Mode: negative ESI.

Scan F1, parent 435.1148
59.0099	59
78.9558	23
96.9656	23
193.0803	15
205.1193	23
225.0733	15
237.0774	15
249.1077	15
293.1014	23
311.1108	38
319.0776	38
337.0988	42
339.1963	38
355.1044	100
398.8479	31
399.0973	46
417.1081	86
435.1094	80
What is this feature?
Not annotated.

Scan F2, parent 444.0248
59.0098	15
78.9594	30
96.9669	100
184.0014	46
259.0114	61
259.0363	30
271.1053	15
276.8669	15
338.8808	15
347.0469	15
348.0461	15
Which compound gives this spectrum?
Ion formula probably C11H17ClN5O8P2-.

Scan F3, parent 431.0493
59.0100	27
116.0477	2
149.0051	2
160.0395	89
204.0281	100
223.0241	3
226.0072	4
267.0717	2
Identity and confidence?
Formula candidates: C17H11N4O10- (80% of fragment height).

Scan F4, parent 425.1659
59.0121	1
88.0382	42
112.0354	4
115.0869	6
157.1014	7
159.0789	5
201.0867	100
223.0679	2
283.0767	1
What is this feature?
Low-mass fragments fit 157.1014 C12H13-, 115.0869 C5H11N2O-, 88.0382 C3H6NO2-.

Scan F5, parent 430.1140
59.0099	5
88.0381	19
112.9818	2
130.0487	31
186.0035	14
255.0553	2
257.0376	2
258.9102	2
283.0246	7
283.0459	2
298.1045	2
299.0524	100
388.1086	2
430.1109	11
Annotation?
Low-mass fragments fit 88.0381 C3H6NO2-. Formula candidates: C21H20NO9- (83% of fragment height); C14H25NO12P- (87% of fragment height). Top candidate: [M-H]- of C21H21NO9.

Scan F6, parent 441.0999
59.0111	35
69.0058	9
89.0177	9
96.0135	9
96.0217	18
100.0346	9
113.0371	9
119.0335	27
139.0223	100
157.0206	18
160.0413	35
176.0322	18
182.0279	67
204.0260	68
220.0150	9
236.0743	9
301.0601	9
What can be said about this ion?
Formula candidates: C22H16F3N4OS- (96% of fragment height).

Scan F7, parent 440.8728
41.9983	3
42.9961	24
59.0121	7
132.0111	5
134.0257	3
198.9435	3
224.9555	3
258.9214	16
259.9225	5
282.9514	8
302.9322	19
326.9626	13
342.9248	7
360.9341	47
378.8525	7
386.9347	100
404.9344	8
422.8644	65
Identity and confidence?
Likely inorganic or metal-containing ion.

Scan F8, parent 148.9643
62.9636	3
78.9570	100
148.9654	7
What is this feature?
Ion C3H2O5P-, likely [M-H]- of C3H3O5P; structure open.
Candidates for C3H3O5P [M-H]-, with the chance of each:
- 2-oxo-3-phosphopropanoic acid, O=C(O)C(=O)CP(=O)=O (0.13)
- 3-phosphonoprop-2-ynoic acid, O=C(O)C#CP(=O)(O)O (0.08)
- C#CC(=O)OP(=O)(O)O (in silico) (0.07)
- CC(=O)C12OP(=O)(O1)O2 (0.05)
- not listed (0.67)

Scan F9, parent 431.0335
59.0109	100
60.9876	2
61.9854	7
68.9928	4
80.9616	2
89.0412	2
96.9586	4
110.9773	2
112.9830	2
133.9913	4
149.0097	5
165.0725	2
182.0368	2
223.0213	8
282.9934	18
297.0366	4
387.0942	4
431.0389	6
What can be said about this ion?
Formula candidates: C14H15N4O8S2- (73% of fragment height).

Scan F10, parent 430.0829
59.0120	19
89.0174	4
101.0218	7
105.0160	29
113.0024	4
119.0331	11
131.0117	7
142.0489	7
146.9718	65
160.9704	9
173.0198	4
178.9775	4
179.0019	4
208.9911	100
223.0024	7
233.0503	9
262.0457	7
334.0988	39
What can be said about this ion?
Low-mass fragments fit 142.0489 C6H8NO3-, 59.0120 C2H3O2-.

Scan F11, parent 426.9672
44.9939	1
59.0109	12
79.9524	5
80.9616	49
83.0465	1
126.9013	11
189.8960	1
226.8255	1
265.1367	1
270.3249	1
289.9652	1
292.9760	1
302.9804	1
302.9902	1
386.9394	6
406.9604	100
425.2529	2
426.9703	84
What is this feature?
Likely inorganic or metal-containing ion.

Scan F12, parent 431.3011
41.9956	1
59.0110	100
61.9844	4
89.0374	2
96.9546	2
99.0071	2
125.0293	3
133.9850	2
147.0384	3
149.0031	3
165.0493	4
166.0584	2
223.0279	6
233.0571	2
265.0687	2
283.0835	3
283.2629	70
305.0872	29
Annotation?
Ion formula probably C23H43O7-. Much of the strong signal is not assigned to this ion.

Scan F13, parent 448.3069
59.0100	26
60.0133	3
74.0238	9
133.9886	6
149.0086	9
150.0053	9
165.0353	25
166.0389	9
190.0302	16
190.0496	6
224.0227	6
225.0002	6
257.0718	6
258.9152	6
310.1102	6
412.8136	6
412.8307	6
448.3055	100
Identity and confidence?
Fragments: 190.0496 C10H8NO3-, 74.0238 C2H4NO2-. Ion formula probably C26H42NO5-.

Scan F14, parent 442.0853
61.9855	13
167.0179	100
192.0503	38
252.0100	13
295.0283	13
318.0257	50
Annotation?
Formula candidates: C14H20NO15- (89% of fragment height).

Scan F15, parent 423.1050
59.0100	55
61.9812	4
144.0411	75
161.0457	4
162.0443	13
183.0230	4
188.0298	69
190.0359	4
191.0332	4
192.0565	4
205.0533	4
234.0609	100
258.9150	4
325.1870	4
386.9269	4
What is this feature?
Formula candidates: C18H19N2O10- (70% of fragment height); C19H23N2O5S2- (77% of fragment height).

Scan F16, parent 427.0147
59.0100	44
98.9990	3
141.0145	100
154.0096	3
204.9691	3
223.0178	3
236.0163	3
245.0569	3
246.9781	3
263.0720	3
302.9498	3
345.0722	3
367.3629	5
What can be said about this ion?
Probably not a sample metabolite as such: salt cluster ion, C10H16O11Na5-.

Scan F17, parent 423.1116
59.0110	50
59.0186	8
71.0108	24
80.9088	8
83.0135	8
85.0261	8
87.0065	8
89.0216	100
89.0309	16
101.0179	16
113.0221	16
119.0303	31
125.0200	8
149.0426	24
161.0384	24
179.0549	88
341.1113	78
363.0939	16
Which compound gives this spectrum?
Low-mass fragments fit 87.0065 C3H3O3-, 83.0135 C4H3O2-.

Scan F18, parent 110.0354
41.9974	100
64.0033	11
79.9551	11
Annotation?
Ion formula probably C4H4N3O-.

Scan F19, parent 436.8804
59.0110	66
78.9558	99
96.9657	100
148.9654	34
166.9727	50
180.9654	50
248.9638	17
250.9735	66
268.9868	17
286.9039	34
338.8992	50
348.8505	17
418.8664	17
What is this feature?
Neutral losses: H2O to 418.8664, H3PO4 to 338.8992.

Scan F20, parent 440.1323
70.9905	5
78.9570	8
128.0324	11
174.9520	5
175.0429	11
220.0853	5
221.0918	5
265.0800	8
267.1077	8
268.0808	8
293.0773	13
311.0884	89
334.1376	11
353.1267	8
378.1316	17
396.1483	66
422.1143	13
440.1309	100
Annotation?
Neutral losses: H2O to 422.1143. Fragments: 422.1143 C19H16N7O5-, 334.1376 C17H16N7O-, 220.0853 C14H10N3-. Likely folic acid, Nc1nc(=O)c2nc(CNc3ccc(C(=O)NC(CCC(=O)O)C(=O)O)cc3)cnc2[nH]1 (C19H19N7O6, [M-H]-). Class: Carboxylic acids and derivatives.
Candidates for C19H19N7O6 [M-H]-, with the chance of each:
- folic acid, Nc1nc(=O)c2nc(CNc3ccc(C(=O)NC(CCC(=O)O)C(=O)O)cc3)cnc2[nH]1 (0.78)
- Nc1nc2ncc(CNc3ccc(C(=O)C(CC(N)C(=O)O)C(=O)O)cc3)nc2c(=O)[nH]1 (0.08)
- Nc1nc2nc(CNc3ccc(C(=O)NC(CCC(=O)O)C(=O)O)cc3)cnc2c(=O)[nH]1 (0.03)
- not listed (0.11)

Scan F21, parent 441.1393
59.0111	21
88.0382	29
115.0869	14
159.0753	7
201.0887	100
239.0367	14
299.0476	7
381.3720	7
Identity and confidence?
Low-mass fragments fit 115.0869 C5H11N2O-, 88.0382 C3H6NO2-.

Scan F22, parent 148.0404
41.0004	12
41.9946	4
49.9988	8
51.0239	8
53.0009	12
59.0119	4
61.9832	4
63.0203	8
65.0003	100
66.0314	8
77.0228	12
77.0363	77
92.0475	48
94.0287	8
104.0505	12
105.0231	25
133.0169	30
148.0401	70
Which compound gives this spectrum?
Low-mass fragments fit 51.0239 C4H3-.

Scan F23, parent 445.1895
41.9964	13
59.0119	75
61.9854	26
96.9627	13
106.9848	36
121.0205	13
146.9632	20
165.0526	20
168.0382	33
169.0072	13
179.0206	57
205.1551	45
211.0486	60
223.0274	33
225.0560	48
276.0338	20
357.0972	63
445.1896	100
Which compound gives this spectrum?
Low-mass fragments fit 168.0382 C6H6N3O3-, 59.0119 C2H3O2-.

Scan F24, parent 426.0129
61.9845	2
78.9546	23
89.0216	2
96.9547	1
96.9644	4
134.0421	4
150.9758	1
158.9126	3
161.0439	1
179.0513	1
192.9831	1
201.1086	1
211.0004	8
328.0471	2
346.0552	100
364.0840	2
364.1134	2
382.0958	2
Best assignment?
The ion is C10H13N5O10PS-.

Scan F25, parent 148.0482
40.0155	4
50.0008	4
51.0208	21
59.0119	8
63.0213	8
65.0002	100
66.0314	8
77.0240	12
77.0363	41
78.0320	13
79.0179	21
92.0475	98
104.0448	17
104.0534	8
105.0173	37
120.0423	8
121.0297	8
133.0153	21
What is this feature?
Low-mass fragments fit 105.0173 C3H5O4-, 79.0179 C5H3O-, 77.0240 C2H5O3-.
